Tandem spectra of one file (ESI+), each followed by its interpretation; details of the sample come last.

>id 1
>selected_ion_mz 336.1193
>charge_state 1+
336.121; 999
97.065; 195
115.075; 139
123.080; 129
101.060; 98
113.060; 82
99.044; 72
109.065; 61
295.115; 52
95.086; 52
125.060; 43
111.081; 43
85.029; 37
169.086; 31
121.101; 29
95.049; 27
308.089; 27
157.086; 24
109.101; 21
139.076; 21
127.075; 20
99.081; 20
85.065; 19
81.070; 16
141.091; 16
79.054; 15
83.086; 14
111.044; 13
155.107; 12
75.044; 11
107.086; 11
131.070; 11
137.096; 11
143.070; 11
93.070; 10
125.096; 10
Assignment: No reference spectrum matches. No formula scored well. By mass alone: 157.086 C8H13O3+, 143.070 C7H11O3+, 141.091 C8H13O2+, 139.076 C8H11O2+, 137.096 C9H13O+, 131.070 C6H11O3+, 127.075 C7H11O2+, 125.096 C8H13O+, 125.060 C7H9O2+, 121.101 C9H13+, 115.075 C6H11O2+, 113.060 C6H9O2+, 111.081 C7H11O+, 111.044 C6H7O2+, 109.101 C8H13+, 109.065 C7H9O+, 107.086 C8H11+, 101.060 C5H9O2+, 99.081 C6H11O+, 99.044 C5H7O2+, 97.065 C6H9O+, 95.086 C7H11+, 95.049 C6H7O+, 93.070 C7H9+, 85.065 C5H9O+, 85.029 C4H5O2+, 83.086 C6H11+, 81.070 C6H9+, 79.054 C6H7+, 75.044 C3H7O2+. Retention time: 361 s.

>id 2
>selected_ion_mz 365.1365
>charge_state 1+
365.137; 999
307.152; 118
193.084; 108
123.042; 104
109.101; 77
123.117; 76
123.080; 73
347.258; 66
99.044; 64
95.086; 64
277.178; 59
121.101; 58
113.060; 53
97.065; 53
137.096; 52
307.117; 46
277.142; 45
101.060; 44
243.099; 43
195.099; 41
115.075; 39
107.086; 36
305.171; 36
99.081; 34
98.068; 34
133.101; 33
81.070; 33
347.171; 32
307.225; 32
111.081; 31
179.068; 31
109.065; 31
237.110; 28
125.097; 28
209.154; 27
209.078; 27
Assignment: Best ion formula, uncertain: C20H22NaO5+. Retention time: 359 s.
Peak assignments: 365.137 = C20H22NaO5+ precursor; 243.099 = C13H16NaO3+; 209.078 = C9H14NaO4+; 195.099 = C9H16NaO3+; 193.084 = C9H14NaO3+; 137.096 = C9H13O+; 133.101 = C10H13+; 125.097 = C8H13O+; 123.117 = C9H15+; 121.101 = C9H13+; 115.075 = C6H11O2+; 113.060 = C6H9O2+; 111.081 = C7H11O+; 109.101 = C8H13+; 109.065 = C7H9O+; 107.086 = C8H11+; 101.060 = C5H9O2+; 99.081 = C6H11O+; 99.044 = C5H7O2+; 97.065 = C6H9O+; 95.086 = C7H11+; 81.070 = C6H9+

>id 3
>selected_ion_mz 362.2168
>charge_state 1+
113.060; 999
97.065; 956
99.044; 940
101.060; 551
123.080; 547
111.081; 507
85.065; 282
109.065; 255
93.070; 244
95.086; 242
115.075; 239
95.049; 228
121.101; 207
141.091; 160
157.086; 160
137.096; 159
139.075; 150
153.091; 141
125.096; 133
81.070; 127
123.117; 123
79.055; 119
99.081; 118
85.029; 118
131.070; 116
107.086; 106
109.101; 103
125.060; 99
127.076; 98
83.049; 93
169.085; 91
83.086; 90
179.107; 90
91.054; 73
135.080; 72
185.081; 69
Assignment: Likely formula C17H28O7 ([M+NH4]+, ion C17H32NO7+). Retention time: 360 s.
Peak assignments: 185.081 = C9H13O4+; 179.107 = C11H15O2+; 169.085 = C9H13O3+; 157.086 = C8H13O3+; 153.091 = C9H13O2+; 141.091 = C8H13O2+; 139.075 = C8H11O2+; 137.096 = C9H13O+; 135.080 = C9H11O+; 131.070 = C6H11O3+; 127.076 = C7H11O2+; 125.096 = C8H13O+; 125.060 = C7H9O2+; 123.117 = C9H15+; 121.101 = C9H13+; 115.075 = C6H11O2+; 113.060 = C6H9O2+; 111.081 = C7H11O+; 109.101 = C8H13+; 109.065 = C7H9O+; 107.086 = C8H11+; 101.060 = C5H9O2+; 99.081 = C6H11O+; 99.044 = C5H7O2+; 97.065 = C6H9O+; 95.086 = C7H11+; 95.049 = C6H7O+; 93.070 = C7H9+; 91.054 = C7H7+; 85.065 = C5H9O+; 85.029 = C4H5O2+; 83.086 = C6H11+; 83.049 = C5H7O+; 81.070 = C6H9+; 79.055 = C6H7+

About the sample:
MS platform: Q Exactive
Run type: pooled QC
Title: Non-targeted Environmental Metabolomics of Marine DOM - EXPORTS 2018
